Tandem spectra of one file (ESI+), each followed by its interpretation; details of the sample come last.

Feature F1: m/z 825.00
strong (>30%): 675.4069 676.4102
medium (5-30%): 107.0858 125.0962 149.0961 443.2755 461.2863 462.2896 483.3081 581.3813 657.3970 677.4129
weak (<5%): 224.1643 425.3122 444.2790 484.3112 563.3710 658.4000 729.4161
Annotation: Low-mass fragments fit 149.0961 C10H13O+, 125.0962 C8H13O+, 107.0858 C8H11+. Observed at 651 s.

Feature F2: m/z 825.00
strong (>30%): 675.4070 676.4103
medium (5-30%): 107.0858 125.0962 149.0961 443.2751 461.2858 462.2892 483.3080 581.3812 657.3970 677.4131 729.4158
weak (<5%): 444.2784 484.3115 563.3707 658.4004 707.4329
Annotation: Low-mass fragments fit 149.0961 C10H13O+, 125.0962 C8H13O+, 107.0858 C8H11+. Observed at 651 s.

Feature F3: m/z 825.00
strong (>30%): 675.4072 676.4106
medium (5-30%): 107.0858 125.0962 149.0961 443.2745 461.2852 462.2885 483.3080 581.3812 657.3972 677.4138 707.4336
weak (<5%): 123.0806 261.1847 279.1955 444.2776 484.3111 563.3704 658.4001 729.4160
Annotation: Low-mass fragments fit 149.0961 C10H13O+, 125.0962 C8H13O+, 107.0858 C8H11+. Observed at 651 s.

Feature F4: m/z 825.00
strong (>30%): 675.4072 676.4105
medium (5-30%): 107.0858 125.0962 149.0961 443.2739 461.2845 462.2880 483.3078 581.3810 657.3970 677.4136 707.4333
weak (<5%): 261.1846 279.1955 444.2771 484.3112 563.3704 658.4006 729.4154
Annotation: Low-mass fragments fit 149.0961 C10H13O+, 125.0962 C8H13O+, 107.0858 C8H11+. Observed at 652 s.

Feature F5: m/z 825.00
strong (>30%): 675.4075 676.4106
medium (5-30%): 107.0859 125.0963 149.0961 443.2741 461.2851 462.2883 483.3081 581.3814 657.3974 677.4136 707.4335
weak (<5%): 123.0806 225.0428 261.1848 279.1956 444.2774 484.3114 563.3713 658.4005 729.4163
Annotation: Low-mass fragments fit 149.0961 C10H13O+, 125.0963 C8H13O+, 107.0859 C8H11+. Observed at 652 s.

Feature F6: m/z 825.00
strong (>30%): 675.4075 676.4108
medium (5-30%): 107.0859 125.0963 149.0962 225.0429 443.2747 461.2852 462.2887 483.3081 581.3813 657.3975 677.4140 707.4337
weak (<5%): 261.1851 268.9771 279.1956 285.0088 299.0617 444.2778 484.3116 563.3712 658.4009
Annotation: Low-mass fragments fit 149.0962 C10H13O+, 125.0963 C8H13O+, 107.0859 C8H11+. Observed at 652 s.

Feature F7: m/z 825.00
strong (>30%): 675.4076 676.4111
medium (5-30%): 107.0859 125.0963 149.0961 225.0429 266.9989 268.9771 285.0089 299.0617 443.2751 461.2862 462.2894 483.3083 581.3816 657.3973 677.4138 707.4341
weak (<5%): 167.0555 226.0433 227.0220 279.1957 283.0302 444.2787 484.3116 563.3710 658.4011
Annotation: Low-mass fragments fit 149.0961 C10H13O+, 125.0963 C8H13O+, 107.0859 C8H11+. Observed at 652 s.

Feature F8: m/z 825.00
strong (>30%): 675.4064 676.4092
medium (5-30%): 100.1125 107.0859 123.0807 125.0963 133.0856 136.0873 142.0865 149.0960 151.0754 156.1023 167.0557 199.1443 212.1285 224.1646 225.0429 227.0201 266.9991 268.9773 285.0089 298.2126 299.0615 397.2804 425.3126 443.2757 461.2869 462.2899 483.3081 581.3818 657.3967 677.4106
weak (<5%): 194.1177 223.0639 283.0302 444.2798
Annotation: Low-mass fragments fit 156.1023 C8H14NO2+, 149.0960 C10H13O+, 142.0865 C7H12NO2+, 136.0873 C7H10N3+, 125.0963 C8H13O+, 123.0807 C8H11O+, 107.0859 C8H11+, 100.1125 C6H14N+. Observed at 654 s.

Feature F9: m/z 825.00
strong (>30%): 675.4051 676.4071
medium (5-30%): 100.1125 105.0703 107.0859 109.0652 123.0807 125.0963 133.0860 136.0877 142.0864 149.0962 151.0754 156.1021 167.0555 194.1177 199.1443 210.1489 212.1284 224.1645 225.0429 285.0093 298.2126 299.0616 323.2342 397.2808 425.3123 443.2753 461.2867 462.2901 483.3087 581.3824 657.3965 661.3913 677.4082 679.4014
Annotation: Low-mass fragments fit 156.1021 C8H14NO2+, 149.0962 C10H13O+, 142.0864 C7H12NO2+, 133.0860 C6H13O3+, 125.0963 C8H13O+, 123.0807 C8H11O+, 109.0652 C7H9O+, 107.0859 C8H11+, 105.0703 C8H9+, 100.1125 C6H14N+. Observed at 654 s.

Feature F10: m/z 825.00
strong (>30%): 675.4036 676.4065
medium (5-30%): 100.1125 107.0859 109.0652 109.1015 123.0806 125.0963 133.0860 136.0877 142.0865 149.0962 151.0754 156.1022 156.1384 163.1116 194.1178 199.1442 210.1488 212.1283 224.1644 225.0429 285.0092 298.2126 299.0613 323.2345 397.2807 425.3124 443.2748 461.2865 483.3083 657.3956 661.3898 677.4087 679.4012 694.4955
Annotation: Low-mass fragments fit 163.1116 C11H15O+, 156.1384 C9H18NO+, 156.1022 C8H14NO2+, 149.0962 C10H13O+, 142.0865 C7H12NO2+, 133.0860 C6H13O3+, 125.0963 C8H13O+, 123.0806 C8H11O+, 109.1015 C8H13+, 109.0652 C7H9O+, 107.0859 C8H11+, 100.1125 C6H14N+. Observed at 654 s.

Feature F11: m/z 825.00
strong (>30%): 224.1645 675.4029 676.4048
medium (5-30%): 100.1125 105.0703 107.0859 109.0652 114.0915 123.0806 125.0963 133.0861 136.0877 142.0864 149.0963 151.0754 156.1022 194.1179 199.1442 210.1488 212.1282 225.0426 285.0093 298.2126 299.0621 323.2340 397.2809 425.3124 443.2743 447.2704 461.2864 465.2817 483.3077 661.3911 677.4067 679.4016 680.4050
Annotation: Low-mass fragments fit 156.1022 C8H14NO2+, 149.0963 C10H13O+, 142.0864 C7H12NO2+, 133.0861 C6H13O3+, 125.0963 C8H13O+, 123.0806 C8H11O+, 114.0915 C6H12NO+, 109.0652 C7H9O+, 107.0859 C8H11+, 105.0703 C8H9+, 100.1125 C6H14N+. Observed at 654 s.

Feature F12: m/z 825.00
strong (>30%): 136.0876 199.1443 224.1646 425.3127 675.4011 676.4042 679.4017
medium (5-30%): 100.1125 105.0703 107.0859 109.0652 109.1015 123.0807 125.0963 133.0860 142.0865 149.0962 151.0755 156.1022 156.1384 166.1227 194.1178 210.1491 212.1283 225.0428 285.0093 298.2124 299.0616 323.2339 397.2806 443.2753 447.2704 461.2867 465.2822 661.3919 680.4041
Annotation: Low-mass fragments fit 166.1227 C10H16NO+, 156.1384 C9H18NO+, 156.1022 C8H14NO2+, 149.0962 C10H13O+, 142.0865 C7H12NO2+, 133.0860 C6H13O3+, 125.0963 C8H13O+, 123.0807 C8H11O+, 109.1015 C8H13+, 109.0652 C7H9O+, 107.0859 C8H11+, 105.0703 C8H9+, 100.1125 C6H14N+. Often a marker: 133.0860 (polyethylene glycol unit); isomers are possible. Observed at 655 s.

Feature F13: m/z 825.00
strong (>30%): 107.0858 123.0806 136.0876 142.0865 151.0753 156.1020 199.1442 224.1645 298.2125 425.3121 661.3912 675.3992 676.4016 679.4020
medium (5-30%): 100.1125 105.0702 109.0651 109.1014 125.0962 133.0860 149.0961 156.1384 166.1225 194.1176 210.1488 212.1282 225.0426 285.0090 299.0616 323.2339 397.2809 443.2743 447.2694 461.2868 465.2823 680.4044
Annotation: Low-mass fragments fit 166.1225 C10H16NO+, 156.1384 C9H18NO+, 156.1020 C8H14NO2+, 149.0961 C10H13O+, 142.0865 C7H12NO2+, 136.0876 C7H10N3+, 133.0860 C6H13O3+, 125.0962 C8H13O+, 123.0806 C8H11O+, 109.1014 C8H13+, 109.0651 C7H9O+, 107.0858 C8H11+, 105.0702 C8H9+, 100.1125 C6H14N+. Often a marker: 133.0860 (polyethylene glycol unit); isomers are possible. Observed at 655 s.

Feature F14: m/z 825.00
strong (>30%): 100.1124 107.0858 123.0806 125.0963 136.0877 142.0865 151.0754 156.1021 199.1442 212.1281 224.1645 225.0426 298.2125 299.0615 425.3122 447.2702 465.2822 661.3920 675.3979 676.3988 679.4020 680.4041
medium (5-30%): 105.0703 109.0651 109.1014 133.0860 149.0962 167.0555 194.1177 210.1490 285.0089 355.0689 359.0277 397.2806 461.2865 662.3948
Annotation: Likely siloxane background ion. This scan alone may not settle the call. Estimated probability 0.93. Observed at 655 s.

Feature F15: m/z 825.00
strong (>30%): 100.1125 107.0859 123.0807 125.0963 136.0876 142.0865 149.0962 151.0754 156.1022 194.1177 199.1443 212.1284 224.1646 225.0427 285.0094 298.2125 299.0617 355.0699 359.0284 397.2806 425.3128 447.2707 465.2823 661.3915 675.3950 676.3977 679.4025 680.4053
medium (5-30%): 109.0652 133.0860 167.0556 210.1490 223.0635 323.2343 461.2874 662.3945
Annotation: Likely siloxane background ion. This scan alone may not settle the call. Estimated probability 0.93. Observed at 656 s.

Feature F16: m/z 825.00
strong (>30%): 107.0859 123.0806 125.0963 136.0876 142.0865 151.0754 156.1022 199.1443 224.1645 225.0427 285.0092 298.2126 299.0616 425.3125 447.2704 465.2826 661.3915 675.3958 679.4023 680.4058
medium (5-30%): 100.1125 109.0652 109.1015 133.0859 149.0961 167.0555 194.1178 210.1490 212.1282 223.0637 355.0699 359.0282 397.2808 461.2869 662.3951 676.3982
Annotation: Likely siloxane background ion. This scan alone may not settle the call. Estimated probability 0.93. Observed at 656 s.

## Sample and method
Acquired on: Q Exactive HF
Preparation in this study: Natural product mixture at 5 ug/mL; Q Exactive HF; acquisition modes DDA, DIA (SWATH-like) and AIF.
Sample: run type: standard; dose: 5 ug/mL; material: mixture of natural product standards; method: all-ion fragmentation (AIF), Q Exactive HF
Title: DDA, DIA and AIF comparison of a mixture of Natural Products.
